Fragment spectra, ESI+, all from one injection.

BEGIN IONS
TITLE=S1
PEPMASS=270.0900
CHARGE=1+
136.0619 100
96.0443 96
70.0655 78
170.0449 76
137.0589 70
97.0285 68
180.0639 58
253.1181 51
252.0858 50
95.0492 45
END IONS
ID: By mass alone: 97.0285 C5H5O2+, 96.0443 C5H6NO+, 95.0492 C6H7O+, 70.0655 C4H8N+. Commonly read as 70.0655 (proline immonium), though other structures fit. tR 26 s.

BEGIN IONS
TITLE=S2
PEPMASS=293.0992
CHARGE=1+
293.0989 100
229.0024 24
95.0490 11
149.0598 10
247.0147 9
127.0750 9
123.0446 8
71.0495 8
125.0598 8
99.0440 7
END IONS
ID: Best ion formula, uncertain: C13H18NaO6+. This ion alone may not settle the call. (p = 0.72). tR 46 s.
Assigned peaks: m/z 71.0495 C4H7O+; m/z 95.0490 C6H7O+; m/z 99.0440 C5H7O2+; m/z 123.0446 C7H7O2+; m/z 125.0598 C7H9O2+; m/z 127.0750 C7H11O2+; m/z 149.0598 C9H9O2+; m/z 293.0989 C13H18NaO6+ (precursor)

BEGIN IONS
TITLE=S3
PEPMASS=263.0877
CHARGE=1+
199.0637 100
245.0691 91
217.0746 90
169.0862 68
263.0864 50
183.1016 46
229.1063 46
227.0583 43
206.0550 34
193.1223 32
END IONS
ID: No annotation. tR 57 s.

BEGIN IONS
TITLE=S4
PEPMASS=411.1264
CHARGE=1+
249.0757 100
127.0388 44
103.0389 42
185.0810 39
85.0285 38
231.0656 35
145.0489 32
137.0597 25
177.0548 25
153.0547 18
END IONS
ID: Best ion formula, uncertain: C19H23O10+. This scan alone may not settle the call. (p = 0.72). tR 100 s.
Assigned peaks: m/z 85.0285 C4H5O2+; m/z 103.0389 C4H7O3+; m/z 127.0388 C6H7O3+; m/z 137.0597 C8H9O2+; m/z 145.0489 C6H9O4+; m/z 153.0547 C8H9O3+; m/z 177.0548 C10H9O3+; m/z 185.0810 C9H13O4+; m/z 231.0656 C13H11O4+; m/z 249.0757 C13H13O5+

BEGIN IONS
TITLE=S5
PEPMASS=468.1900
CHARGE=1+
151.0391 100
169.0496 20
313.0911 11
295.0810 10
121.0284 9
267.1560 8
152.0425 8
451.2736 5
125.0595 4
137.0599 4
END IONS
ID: Tentative formulas, best first: C21H31N3O7P+ 0.20. tR 132 s.

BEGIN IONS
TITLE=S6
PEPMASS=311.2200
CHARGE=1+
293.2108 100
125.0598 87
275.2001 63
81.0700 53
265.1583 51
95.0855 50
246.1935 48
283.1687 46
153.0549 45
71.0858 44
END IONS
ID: Composition C18H31O4+; not identified further. This scan alone may not settle the call. (p = 0.97). tR 251 s.
Assigned peaks: m/z 71.0858 C5H11+; m/z 81.0700 C6H9+; m/z 95.0855 C7H11+; m/z 125.0598 C7H9O2+; m/z 153.0549 C8H9O3+; m/z 275.2001 C18H27O2+ (2 H2O lost); m/z 293.2108 C18H29O3+ (H2O lost)

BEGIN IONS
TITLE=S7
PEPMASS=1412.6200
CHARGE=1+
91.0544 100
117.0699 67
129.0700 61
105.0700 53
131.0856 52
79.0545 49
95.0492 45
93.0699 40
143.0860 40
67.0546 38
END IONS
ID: By mass alone: 143.0860 C11H11+, 131.0856 C10H11+, 129.0700 C10H9+, 117.0699 C9H9+, 105.0700 C8H9+, 95.0492 C6H7O+, 93.0699 C7H9+, 91.0544 C7H7+, 79.0545 C6H7+, 67.0546 C5H7+. Commonly read as 91.0544 (benzyl or tropylium), though other structures fit. tR 293 s.

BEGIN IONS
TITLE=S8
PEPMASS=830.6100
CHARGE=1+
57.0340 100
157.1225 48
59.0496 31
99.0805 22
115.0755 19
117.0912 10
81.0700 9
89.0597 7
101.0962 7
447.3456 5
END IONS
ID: By mass alone: 157.1225 C9H17O2+, 117.0912 C6H13O2+, 115.0755 C6H11O2+, 101.0962 C6H13O+, 99.0805 C6H11O+, 89.0597 C4H9O2+, 81.0700 C6H9+, 59.0496 C3H7O+, 57.0340 C3H5O+. tR 293 s.

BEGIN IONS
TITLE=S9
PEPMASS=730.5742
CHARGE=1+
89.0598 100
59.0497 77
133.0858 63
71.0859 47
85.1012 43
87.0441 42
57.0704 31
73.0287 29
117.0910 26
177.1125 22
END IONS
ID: By mass alone: 117.0910 C6H13O2+, 89.0598 C4H9O2+, 87.0441 C4H7O2+, 85.1012 C6H13+, 73.0287 C3H5O2+, 71.0859 C5H11+, 59.0497 C3H7O+, 57.0704 C4H9+. Commonly read as 89.0598 (polyethylene glycol unit), though other structures fit. tR 316 s.

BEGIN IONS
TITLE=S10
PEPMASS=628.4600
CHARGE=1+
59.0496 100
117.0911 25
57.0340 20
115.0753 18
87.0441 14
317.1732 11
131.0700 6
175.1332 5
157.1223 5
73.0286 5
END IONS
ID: By mass alone: 157.1223 C9H17O2+, 117.0911 C6H13O2+, 115.0753 C6H11O2+, 87.0441 C4H7O2+, 59.0496 C3H7O+, 57.0340 C3H5O+. tR 392 s.

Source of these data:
Organism or sample type: Homo sapiens
Mass spectrometer: Q Exactive
Time: day 5
Material: arm skin swab
Extract: ethanol-water (9:1)
Method: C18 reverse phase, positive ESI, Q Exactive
